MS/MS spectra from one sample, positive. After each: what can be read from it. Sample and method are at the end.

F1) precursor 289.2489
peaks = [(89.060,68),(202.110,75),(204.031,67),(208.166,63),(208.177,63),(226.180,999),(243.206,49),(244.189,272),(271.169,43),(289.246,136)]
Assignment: Fragments with one fitting formula: 89.060 C4H9O2+. Ranked ion formulas (unconfirmed): C15H33N2O3+ (score 0.12, explains 34%). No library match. Elutes at 16.2 min.

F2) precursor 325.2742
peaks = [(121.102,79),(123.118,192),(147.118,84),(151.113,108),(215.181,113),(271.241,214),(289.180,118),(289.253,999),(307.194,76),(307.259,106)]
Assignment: C20H37O3+; most likely C20H36O3 as [M+H]+. No structure assigned. (p = 0.88). Elutes at 16.3 min.
Peak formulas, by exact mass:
- 121.102 C9H13+
- 123.118 C9H15+
- 147.118 C11H15+
- 151.113 C10H15O+
- 271.241 C20H31+
- 289.253 C20H33O+

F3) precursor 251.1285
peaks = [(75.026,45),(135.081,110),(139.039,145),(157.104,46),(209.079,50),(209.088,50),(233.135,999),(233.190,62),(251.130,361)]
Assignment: Ion formula C14H19O4+; adduct and structure open. Another ion of the same compound would help confirm this. Much of the strong signal is not assigned to this ion. Elutes at 16.2 min.

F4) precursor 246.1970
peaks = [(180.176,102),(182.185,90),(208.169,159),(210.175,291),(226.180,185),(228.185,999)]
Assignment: Best ion formula, uncertain: C13H26NO3+. What was isolated is the M+2 isotope of that ion. Elutes at 16.2 min.

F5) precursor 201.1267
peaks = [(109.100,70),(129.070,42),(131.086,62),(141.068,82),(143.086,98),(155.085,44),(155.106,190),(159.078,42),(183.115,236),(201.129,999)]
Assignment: Best ion formula, uncertain: C14H17O+. A better scan would help confirm this. Elutes at 16.4 min.

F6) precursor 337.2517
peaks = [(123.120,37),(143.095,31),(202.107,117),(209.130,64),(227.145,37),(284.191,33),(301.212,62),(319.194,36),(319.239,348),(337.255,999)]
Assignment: Best ion formula, uncertain: C24H33O+. This spectrum alone may not be enough to confirm it. Elutes at 16.1 min.

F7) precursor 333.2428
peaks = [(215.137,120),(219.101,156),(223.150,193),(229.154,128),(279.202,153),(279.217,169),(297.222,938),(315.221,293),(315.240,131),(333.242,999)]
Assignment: Ion formula C21H33O3+; adduct and structure open. Elutes at 16.4 min.

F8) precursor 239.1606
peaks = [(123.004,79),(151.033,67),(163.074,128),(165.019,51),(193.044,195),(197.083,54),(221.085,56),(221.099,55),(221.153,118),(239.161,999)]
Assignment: Best ion formula, uncertain: C12H24NaO3+. Another ion of the same compound would help confirm this. Elutes at 16.4 min.

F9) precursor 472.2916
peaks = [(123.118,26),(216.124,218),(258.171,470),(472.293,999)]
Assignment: Ranked ion formulas (unconfirmed): C24H42NO8+ (score 0.55, explains 91%). Under C24H42NO8+: assigned ions: 258.171 C13H24NO4+, 216.124 C10H18NO4+, 123.118 C9H15+. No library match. Elutes at 16.2 min.

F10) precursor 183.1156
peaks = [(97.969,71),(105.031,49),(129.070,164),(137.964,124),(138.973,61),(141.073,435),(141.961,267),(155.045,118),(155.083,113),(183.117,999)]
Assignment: Fragments with one fitting formula: 129.070 C10H9+. No formula scored well. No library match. Elutes at 16.4 min.

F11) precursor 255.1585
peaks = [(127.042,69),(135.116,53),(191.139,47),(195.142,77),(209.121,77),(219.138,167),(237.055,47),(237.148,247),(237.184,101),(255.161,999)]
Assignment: Best ion formula, uncertain: C14H23O4+. Elutes at 16.4 min.

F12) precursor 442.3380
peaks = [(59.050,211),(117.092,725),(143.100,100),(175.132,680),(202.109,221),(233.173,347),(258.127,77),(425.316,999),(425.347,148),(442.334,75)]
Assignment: Ion formula C21H48NO8+; adduct and structure open. A better scan would help confirm this. Elutes at 16.1 min.

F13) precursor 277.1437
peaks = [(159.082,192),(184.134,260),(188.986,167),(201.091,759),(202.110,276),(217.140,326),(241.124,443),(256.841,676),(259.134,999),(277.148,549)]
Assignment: Neutral losses: H2O to 259.134, 2 H2O to 241.124. No formula scored well. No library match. Elutes at 16.2 min.

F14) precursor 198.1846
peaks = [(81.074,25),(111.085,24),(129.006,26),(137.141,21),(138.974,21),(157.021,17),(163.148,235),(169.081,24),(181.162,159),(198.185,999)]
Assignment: Ion formula C12H24NO+; adduct and structure open. May be an in-source fragment. Elutes at 16.2 min.

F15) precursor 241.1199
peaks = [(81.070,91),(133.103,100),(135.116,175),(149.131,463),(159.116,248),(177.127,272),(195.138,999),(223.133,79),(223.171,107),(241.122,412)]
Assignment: Fragments with one fitting formula: 81.070 C6H9+. No formula scored well. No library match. Elutes at 16.4 min.

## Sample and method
MS platform: TripleTOF 5600
Run details: treatment: 5.13 M NaCl; method: TripleTOF 5600+ positive, Phenyl-Hexyl nanoLC; material: culture medium; run type: medium control
Title: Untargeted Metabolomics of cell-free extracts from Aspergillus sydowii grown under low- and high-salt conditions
